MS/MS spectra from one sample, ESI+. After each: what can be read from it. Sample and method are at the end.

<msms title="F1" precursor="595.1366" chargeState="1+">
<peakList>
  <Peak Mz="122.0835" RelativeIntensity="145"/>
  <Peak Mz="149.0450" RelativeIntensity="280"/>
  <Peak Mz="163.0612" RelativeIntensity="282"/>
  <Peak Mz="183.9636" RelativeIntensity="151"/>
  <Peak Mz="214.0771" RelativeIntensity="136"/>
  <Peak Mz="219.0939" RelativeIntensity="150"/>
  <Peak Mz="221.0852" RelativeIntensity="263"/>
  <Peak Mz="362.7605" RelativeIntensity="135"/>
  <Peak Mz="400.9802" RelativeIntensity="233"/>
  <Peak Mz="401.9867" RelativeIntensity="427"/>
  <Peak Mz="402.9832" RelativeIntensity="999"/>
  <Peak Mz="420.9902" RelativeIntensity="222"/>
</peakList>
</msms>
No confident match or formula. RT = 1045 s

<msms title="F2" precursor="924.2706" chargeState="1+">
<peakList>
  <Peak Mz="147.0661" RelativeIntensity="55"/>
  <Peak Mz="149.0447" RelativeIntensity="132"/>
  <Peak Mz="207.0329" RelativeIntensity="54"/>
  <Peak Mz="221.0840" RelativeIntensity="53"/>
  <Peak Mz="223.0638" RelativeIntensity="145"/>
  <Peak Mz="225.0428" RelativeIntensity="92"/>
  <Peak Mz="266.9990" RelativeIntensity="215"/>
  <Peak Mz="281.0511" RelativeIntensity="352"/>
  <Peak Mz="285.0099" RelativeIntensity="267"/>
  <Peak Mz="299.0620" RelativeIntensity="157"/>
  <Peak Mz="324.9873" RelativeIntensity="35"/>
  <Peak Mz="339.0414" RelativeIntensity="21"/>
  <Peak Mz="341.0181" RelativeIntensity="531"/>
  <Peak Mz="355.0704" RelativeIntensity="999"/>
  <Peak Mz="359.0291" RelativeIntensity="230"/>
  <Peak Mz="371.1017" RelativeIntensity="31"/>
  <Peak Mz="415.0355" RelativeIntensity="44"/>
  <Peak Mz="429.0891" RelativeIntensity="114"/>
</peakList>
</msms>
Fragments with one fitting formula: 149.0447 C5H9O5+, 147.0661 C7H7N4+. RT = 1051 s

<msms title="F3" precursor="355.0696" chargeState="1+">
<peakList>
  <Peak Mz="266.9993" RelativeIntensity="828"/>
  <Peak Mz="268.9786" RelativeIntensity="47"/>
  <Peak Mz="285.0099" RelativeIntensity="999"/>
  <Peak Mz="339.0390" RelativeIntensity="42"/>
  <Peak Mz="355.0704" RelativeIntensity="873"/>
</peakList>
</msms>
Likely siloxane background ion. RT = 1054 s

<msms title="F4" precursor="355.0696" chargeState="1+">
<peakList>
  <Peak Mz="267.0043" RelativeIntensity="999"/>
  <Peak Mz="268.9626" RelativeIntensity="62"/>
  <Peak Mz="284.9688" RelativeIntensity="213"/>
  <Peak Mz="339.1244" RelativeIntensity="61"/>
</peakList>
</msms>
Likely siloxane background ion. This scan alone may not settle the call. RT = 1054 s

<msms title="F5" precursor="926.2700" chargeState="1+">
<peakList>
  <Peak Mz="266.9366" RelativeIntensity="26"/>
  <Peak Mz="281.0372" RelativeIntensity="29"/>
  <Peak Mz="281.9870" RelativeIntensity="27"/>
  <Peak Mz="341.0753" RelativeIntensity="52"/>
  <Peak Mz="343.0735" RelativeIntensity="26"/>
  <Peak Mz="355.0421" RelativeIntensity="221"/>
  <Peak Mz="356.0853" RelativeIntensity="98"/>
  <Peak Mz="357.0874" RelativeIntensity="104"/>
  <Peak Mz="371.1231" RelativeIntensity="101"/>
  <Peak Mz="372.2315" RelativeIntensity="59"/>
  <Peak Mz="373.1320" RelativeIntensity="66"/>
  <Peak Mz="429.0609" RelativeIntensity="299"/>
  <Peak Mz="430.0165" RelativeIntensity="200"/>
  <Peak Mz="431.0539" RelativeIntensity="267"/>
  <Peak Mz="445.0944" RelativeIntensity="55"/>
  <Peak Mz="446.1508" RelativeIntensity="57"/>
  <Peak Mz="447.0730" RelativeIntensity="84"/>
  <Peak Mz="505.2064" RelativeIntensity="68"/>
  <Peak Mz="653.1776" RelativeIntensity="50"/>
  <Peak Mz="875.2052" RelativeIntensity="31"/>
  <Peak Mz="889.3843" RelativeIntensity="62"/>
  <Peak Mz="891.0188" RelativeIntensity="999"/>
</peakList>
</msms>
Likely siloxane background ion. This scan alone may not settle the call. RT = 1061 s

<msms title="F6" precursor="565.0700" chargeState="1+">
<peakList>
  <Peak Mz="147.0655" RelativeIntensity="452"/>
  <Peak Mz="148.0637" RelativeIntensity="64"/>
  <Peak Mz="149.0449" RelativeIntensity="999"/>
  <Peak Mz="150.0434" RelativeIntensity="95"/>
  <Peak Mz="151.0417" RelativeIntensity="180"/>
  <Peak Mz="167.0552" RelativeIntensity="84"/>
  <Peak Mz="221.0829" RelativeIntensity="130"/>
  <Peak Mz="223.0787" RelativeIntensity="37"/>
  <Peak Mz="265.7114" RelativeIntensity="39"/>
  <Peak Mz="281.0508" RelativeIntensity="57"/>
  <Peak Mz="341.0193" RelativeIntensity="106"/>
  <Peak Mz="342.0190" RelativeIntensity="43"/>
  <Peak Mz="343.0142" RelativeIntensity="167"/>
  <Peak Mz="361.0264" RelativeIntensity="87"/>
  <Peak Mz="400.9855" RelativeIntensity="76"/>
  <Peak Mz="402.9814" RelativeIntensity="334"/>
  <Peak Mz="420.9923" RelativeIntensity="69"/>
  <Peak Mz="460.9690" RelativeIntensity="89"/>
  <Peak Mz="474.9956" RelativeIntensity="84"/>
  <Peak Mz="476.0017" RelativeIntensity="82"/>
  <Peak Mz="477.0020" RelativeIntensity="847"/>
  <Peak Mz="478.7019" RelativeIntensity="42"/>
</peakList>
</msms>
Likely siloxane background ion. RT = 1044 s

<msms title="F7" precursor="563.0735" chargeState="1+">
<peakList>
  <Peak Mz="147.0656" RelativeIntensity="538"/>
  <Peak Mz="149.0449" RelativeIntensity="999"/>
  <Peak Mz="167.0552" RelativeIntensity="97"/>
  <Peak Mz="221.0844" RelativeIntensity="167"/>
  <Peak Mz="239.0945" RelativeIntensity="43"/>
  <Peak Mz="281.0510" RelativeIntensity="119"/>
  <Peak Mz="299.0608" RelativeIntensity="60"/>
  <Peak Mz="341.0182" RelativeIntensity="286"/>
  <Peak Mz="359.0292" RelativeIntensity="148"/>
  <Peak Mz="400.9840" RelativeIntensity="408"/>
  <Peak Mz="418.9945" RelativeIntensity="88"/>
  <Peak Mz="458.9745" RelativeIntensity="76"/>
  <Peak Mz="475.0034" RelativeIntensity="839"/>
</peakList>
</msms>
Likely siloxane background ion. RT = 1049 s

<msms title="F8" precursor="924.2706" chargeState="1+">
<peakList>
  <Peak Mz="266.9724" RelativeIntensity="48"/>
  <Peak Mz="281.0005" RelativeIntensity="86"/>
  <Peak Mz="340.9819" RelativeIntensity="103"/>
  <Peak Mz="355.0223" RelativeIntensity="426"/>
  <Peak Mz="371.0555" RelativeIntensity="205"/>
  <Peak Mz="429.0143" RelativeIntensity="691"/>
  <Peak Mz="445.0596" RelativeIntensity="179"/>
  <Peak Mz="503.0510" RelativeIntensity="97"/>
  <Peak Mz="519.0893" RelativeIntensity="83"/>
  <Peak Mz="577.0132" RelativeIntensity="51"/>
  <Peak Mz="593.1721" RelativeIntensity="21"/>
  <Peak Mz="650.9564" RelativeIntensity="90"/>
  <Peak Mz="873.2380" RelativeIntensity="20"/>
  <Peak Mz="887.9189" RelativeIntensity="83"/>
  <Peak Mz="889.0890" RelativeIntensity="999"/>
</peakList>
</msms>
Likely siloxane background ion. This scan alone may not settle the call. RT = 1052 s

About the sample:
Mass spectrometer: LTQ Velos ETD
Method: lipidomics LC-MS/MS positive mode
Run type: pooled QC
Dataset: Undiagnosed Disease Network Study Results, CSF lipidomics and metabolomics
